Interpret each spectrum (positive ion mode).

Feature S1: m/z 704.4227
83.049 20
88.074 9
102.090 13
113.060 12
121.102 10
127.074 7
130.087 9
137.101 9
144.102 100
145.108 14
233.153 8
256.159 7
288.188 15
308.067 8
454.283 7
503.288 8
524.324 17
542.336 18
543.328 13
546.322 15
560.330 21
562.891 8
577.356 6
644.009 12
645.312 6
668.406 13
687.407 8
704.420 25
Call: Best ion formula, uncertain: C35H62NO13+. It comes off at 199 s.
Annotated peaks: 704.420: C35H62NO13+ precursor | 577.356: C29H53O11+ | 560.330: C24H50NO13+ | 543.328: C32H47O7+ | 542.336: C28H48NO9+ | 524.324: C28H46NO8+ | 503.288: C25H43O10+ | 454.283: C24H40NO7+ | 233.153: C15H21O2+ | 144.102: C7H14NO2+ | 130.087: C6H12NO2+ | 121.102: C9H13+ | 113.060: C6H9O2+ | 102.090: C5H12NO+ | 83.049: C5H7O+

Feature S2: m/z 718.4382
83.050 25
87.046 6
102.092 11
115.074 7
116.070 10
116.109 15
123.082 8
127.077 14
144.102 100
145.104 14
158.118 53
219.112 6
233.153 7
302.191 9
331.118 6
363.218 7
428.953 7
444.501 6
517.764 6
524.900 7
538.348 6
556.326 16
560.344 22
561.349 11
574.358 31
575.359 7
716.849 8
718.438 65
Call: Likely formula C36H63NO13 ([M+H]+, ion C36H64NO13+). It comes off at 204 s.
Annotated peaks: 718.438: C36H64NO13+ precursor | 574.358: C29H52NO10+ | 561.349: C25H53O13+ | 560.344: C28H50NO10+ | 363.218: C21H31O5+ | 331.118: C18H19O6+ | 302.191: C22H24N+ | 233.153: C15H21O2+ | 158.118: C8H16NO2+ | 144.102: C7H14NO2+ | 127.077: C7H11O2+ | 116.070: C5H10NO2+ | 102.092: C5H12NO+ | 83.050: C5H7O+

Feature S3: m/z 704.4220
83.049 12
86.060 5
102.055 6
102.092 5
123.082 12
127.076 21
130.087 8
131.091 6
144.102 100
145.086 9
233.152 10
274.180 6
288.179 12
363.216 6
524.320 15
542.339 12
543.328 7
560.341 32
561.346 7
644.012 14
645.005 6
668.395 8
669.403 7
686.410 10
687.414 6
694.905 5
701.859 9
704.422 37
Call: Best ion formula, uncertain: C35H62NO13+. It comes off at 200 s.
Annotated peaks: 704.422: C35H62NO13+ precursor | 686.410: C35H60NO12+ | 560.341: C28H50NO10+ | 543.328: C32H47O7+ | 524.320: C28H46NO8+ | 363.216: C21H31O5+ | 288.179: C14H26NO5+ | 274.180: C17H24NO2+ | 233.152: C15H21O2+ | 145.086: C7H13O3+ | 144.102: C7H14NO2+ | 130.087: C6H12NO2+ | 127.076: C7H11O2+ | 102.092: C5H12NO+ | 102.055: C4H8NO2+ | 86.060: C4H8NO+ | 83.049: C5H7O+

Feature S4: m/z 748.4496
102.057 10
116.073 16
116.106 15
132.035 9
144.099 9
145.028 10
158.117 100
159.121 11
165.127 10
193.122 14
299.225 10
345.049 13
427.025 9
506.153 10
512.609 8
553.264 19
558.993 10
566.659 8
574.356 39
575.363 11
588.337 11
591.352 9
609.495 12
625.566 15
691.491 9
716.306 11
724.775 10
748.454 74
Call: Likely formula C37H65NO14 ([M+H]+, ion C37H66NO14+). Class: Organooxygen compounds. It comes off at 221 s.
Candidates for C37H65NO14 [M+H]+, with the chance of each: erythromycin E, CCC1OC(=O)C2COC3(CC(C)(OC)C(O)C(C)O3)OC2C(C)C(OC2OC(C)CC(N(C)C)C2O)C(C)(O)CC(C)C(=O)C(C)C(O)C1(C)O 48% | COC1(C)CC2(OCCC3OC(=O)C(C)C(O2)C(C)C(OC2OC(C)CC(N(C)C)C2O)C(C)(O)CC(C)C(=O)C(C)C(O)C3(C)O)OC(C)C1O 8% | other 44%
Annotated peaks: 748.454: C37H66NO14+ precursor | 588.337: C29H50NO11+ | 575.363: C26H55O13+ | 193.122: C12H17O2+ | 165.127: C11H17O+ | 158.117: C8H16NO2+ | 145.028: C9H5O2+ | 116.106: C6H14NO+

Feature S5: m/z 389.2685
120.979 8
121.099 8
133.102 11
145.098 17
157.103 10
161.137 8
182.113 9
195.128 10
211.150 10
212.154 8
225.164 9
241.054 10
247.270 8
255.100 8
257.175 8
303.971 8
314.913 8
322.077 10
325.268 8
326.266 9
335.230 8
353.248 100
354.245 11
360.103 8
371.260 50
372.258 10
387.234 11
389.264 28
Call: Likely formula C24H36O4 ([M+H]+, ion C24H37O4+). Class: Steroids and steroid derivatives. It comes off at 217 s.
Candidates, with the chance of each: 3,12-Diketocholanic acid, CC(CCC(=O)O)C1CCC2C3CCC4CC(=O)CCC4(C)C3CC(=O)C12C as [M+H]+ 25% | 3beta,7alpha,12alpha-Trihydroxychol-5-en-24-oic Acid, CC(CCC(=O)O)C1CCC2C3C(O)C=C4CC(O)CCC4(C)C3CC(O)C12C as [M+H-H2O]+ 5% | other 70%
Annotated peaks: 371.260: C24H35O3+ | 353.248: C24H33O2+ | 257.175: C14H25O4+ | 225.164: C17H21+ | 133.102: C10H13+

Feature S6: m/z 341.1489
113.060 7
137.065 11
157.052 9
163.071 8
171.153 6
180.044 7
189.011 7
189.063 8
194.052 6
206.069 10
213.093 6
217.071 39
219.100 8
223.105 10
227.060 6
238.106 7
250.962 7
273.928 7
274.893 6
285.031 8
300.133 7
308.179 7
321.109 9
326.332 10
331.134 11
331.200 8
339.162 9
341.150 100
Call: Best ion formula, uncertain: C17H22N2NaO4+. A better scan would help confirm this. It comes off at 192 s.

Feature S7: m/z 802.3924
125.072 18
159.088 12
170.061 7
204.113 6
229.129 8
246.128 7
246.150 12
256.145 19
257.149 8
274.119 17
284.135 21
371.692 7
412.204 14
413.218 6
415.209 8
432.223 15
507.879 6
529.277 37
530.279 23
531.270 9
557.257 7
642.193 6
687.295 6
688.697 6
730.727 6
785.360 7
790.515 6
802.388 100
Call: Likely formula C40H51N9O9 ([M+H]+, ion C40H52N9O9+). Class: Carboxylic acids and derivatives. A better scan would help confirm this. It comes off at 207 s.
Annotated peaks: 802.388: C40H52N9O9+ precursor | 785.360: C40H49N8O9+ | 687.295: C39H39N6O6+ | 274.119: C14H16N3O3+ | 256.145: C15H18N3O+ | 246.150: C15H20NO2+ | 229.129: C9H17N4O3+ | 204.113: C11H14N3O+ | 170.061: C11H8NO+ | 159.088: C5H11N4O2+ | 125.072: C6H9N2O+

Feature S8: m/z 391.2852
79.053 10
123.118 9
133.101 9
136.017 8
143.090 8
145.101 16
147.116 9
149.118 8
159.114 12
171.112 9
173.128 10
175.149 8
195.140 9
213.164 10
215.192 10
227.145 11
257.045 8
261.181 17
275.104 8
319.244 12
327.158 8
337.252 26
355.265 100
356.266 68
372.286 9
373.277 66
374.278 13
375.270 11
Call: Ion formula C24H39O4+; adduct and structure open. A better scan would help confirm this. It comes off at 203 s.

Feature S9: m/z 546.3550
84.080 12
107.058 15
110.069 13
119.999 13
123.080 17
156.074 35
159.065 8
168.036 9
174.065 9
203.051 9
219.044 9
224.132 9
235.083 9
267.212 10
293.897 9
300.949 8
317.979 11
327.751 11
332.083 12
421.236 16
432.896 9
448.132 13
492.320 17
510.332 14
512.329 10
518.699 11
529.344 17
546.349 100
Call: Ion formula C30H48N3O6+; adduct and structure open. A better scan would help confirm this. It comes off at 223 s.

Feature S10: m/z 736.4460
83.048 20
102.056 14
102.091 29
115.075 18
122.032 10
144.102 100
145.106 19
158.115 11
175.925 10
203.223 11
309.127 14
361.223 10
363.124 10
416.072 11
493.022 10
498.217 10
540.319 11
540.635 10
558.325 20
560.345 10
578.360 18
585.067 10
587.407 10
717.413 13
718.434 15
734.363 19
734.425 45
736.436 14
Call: Losses from the precursor: H2O to 718.434. No confident formula. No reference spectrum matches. It comes off at 198 s.

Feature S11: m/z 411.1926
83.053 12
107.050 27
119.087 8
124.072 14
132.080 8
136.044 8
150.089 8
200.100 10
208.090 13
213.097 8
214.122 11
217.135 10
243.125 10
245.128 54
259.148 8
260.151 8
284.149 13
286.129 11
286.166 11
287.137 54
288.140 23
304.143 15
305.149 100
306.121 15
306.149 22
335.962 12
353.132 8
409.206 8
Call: Tentatively COc1cc(C=CC(=O)NCCCCNC(=O)C=Cc2ccc(O)cc2)ccc1O (C23H26N2O5, [M+H]+). A better scan would help confirm this. It comes off at 220 s.
Candidates for C23H26N2O5 [M+H]+, with the chance of each: COc1cc(C=CC(=O)NCCCCNC(=O)C=Cc2ccc(O)cc2)ccc1O 55% | Coumaroyl feruloylputrescine, COc1cc(C=CC(=O)N(CCCCN)C(=O)C=Cc2ccc(O)cc2)ccc1O 3% | other 42%
Annotated peaks: 306.149: C20H20NO2+ | 305.149: C16H21N2O4+ | 284.149: C14H22NO5+ | 259.148: C20H19+ | 245.128: C14H17N2O2+ | 217.135: C13H17N2O+ | 214.122: C14H16NO+ | 132.080: C9H10N+ | 107.050: C7H7O+

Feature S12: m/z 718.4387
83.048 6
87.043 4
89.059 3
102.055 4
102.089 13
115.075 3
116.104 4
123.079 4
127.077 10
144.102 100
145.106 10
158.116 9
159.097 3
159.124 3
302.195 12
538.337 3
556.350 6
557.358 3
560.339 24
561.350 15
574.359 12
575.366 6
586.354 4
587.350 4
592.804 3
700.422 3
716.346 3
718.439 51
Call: Likely formula C36H63NO13 ([M+H]+, ion C36H64NO13+). Class: Organooxygen compounds. It comes off at 206 s.
Annotated peaks: 718.439: C36H64NO13+ precursor | 575.366: C26H55O13+ | 574.359: C29H52NO10+ | 561.350: C25H53O13+ | 556.350: C29H50NO9+ | 302.195: C15H28NO5+ | 158.116: C8H16NO2+ | 144.102: C7H14NO2+ | 127.077: C7H11O2+ | 102.055: C4H8NO2+

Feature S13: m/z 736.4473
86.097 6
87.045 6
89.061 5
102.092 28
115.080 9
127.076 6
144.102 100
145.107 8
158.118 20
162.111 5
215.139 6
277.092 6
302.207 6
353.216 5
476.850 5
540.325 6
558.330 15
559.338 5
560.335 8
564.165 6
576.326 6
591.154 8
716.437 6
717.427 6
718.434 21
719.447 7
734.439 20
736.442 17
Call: Best ion formula, uncertain: C36H66NO14+. This ion alone may not settle the call. It comes off at 199 s.
Annotated peaks: 718.434: C36H64NO13+ | 576.326: C24H50NO14+ | 558.330: C28H48NO10+ | 353.216: C16H33O8+ | 277.092: C11H17O8+ | 158.118: C8H16NO2+ | 144.102: C7H14NO2+ | 127.076: C7H11O2+ | 102.092: C5H12NO+ | 89.061: C4H9O2+ | 87.045: C4H7O2+ | 86.097: C5H12N+

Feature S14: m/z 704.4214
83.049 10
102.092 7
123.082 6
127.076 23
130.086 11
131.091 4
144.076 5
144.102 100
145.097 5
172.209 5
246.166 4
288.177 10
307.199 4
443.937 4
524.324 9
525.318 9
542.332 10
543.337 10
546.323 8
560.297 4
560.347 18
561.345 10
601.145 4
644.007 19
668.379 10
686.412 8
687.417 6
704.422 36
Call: Best ion formula, uncertain: C35H62NO13+. It comes off at 201 s.
Annotated peaks: 704.422: C35H62NO13+ precursor | 686.412: C35H60NO12+ | 560.347: C28H50NO10+ | 543.337: C25H51O12+ | 542.332: C28H48NO9+ | 525.318: C32H45O6+ | 524.324: C28H46NO8+ | 144.102: C7H14NO2+ | 130.086: C6H12NO2+ | 127.076: C7H11O2+ | 102.092: C5H12NO+ | 83.049: C5H7O+

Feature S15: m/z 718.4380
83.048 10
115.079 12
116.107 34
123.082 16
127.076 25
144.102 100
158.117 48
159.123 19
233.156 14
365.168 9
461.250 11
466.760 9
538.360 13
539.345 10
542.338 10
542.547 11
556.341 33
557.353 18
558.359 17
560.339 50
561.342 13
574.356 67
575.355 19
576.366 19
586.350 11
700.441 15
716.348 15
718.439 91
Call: Best ion formula, uncertain: C36H64NO13+. Class: Organooxygen compounds. It comes off at 203 s.
Annotated peaks: 718.439: C36H64NO13+ precursor | 575.355: C33H51O8+ | 574.356: C29H52NO10+ | 557.353: C26H53O12+ | 539.345: C26H51O11+ | 538.360: C26H52NO10+ | 158.117: C8H16NO2+ | 144.102: C7H14NO2+ | 127.076: C7H11O2+ | 116.107: C6H14NO+

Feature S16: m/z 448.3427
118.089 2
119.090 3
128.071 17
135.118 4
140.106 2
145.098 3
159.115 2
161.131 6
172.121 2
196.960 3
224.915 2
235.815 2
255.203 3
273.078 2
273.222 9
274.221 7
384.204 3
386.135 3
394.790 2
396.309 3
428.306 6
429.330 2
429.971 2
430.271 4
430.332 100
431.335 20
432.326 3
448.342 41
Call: Ion formula C27H46NO4+; adduct and structure open. Class: Steroids and steroid derivatives. A better scan would help confirm this. It comes off at 212 s.
Annotated peaks: 448.342: C27H46NO4+ precursor | 430.332: C27H44NO3+ | 273.222: C19H29O+ | 128.071: C6H10NO2+

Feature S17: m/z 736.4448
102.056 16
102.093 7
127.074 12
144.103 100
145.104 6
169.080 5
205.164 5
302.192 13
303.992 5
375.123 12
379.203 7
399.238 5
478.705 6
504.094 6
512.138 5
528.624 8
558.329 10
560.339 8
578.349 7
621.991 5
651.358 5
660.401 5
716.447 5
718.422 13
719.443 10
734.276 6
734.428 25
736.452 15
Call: By mass alone: 102.093 C5H12NO+, 102.056 C4H8NO2+. No confident formula. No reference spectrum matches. It comes off at 199 s.

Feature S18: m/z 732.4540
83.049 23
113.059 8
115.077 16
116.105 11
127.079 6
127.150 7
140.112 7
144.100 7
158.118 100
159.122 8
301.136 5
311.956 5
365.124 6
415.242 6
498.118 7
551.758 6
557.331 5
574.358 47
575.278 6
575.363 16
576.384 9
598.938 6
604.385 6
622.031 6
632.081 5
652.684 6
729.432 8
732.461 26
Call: Likely formula C37H65NO13 ([M+H]+, ion C37H66NO13+). Class: Organooxygen compounds. It comes off at 210 s.
Annotated peaks: 732.461: C37H66NO13+ precursor | 604.385: C34H54NO8+ | 574.358: C29H52NO10+ | 557.331: C29H49O10+ | 365.124: C18H21O8+ | 158.118: C8H16NO2+ | 113.059: C6H9O2+ | 83.049: C5H7O+

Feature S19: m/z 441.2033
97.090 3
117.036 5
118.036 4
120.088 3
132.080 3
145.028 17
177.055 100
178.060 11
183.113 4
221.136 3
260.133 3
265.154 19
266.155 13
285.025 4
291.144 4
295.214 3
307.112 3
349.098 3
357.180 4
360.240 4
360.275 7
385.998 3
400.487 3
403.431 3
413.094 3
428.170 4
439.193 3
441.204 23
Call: Tentatively Diferuloyl putrescine, COc1cc(C=CC(=O)NCCCCNC(=O)C=Cc2ccc(O)c(OC)c2)ccc1O (C24H28N2O6, [M+H]+). Class: Cinnamic acids and derivatives. It comes off at 208 s.
Candidates for C24H28N2O6 [M+H]+, with the chance of each: Diferuloyl putrescine, COc1cc(C=CC(=O)NCCCCNC(=O)C=Cc2ccc(O)c(OC)c2)ccc1O 52% | COc1cc(C=CC(=O)N(CCCCN)C(=O)C=Cc2ccc(O)c(OC)c2)ccc1O 13% | COc1cc(C=CC(=O)NCCC(O)CCNC(=O)C=Cc2ccc(O)cc2)ccc1O 8% | other 27%
Annotated peaks: 441.204: C24H29N2O6+ precursor | 266.155: C18H20NO+ | 265.154: C14H21N2O3+ | 177.055: C10H9O3+ | 145.028: C9H5O2+

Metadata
Sample origin: Homo sapiens
Mass spectrometer: impact
Study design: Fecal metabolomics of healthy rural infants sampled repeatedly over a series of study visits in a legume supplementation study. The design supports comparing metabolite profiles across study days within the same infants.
Time: day 18
Material: feces
Method: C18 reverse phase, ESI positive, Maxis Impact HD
Clinical group: healthy
Extract: ethanol-water (9:1)
Dataset: Malawi Legume Study
Keywords: Stool, metabolomics
